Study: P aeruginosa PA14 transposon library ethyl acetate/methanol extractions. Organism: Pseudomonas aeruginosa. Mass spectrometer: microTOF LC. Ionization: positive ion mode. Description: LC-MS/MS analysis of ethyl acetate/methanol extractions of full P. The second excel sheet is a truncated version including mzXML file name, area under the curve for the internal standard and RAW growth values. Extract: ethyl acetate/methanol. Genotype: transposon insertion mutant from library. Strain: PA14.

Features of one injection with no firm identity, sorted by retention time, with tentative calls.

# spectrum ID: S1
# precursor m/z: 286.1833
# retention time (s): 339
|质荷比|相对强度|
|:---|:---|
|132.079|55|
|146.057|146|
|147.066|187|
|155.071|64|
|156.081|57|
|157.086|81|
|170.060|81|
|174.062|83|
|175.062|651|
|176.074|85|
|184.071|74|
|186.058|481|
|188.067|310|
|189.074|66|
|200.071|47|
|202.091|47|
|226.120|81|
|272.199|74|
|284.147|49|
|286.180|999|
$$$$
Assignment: Probably not a sample metabolite as such: calcium adduct ion, CaC15H29NNa+.

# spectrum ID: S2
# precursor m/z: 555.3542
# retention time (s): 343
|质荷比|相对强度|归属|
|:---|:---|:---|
|116.979|56|CH2NaO5+|
|181.097|45||
|182.998|42||
|187.055|196||
|196.079|60||
|211.134|420|C12H19O3+|
|212.130|62||
|239.161|207|C12H24NaO3+|
|269.106|78||
|271.191|60||
|283.149|51||
|313.095|85||
|327.110|53||
|357.190|683||
|357.344|56||
|358.194|174||
|359.192|60||
|367.246|65||
|385.220|251||
|409.298|621|C24H41O5+|
|410.297|345||
|451.310|49|C26H43O6+|
|488.525|78||
|537.331|47||
|553.346|69||
|555.349|999||
$$$$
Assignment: [M+Na]+ of C28H52O9; a weak lead is CCCCCCCCCC(CC(=O)O)OC(=O)CC(CCCCCCC)OC1OC(C)C(O)C(O)C1O or something close to it. Likely class: Fatty Acyls.
Chance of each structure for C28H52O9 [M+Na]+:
- CCCCCCCCCC(CC(=O)O)OC(=O)CC(CCCCCCC)OC1OC(C)C(O)C(O)C1O (0.40)
- CCCCCCCCCC(CC(=O)OC(CCCCCCC)CC(=O)O)OC1OC(C)C(O)C(O)C1O (0.15)
- not listed (0.45)

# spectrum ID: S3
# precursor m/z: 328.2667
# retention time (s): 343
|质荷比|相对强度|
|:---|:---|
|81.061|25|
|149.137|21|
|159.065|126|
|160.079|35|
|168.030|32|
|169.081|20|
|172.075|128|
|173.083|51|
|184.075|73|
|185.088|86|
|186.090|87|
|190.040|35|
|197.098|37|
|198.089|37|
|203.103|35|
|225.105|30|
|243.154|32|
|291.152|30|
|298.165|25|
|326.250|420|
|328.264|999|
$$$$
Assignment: Ion formula probably C22H34NO+. This scan alone may not settle the call.
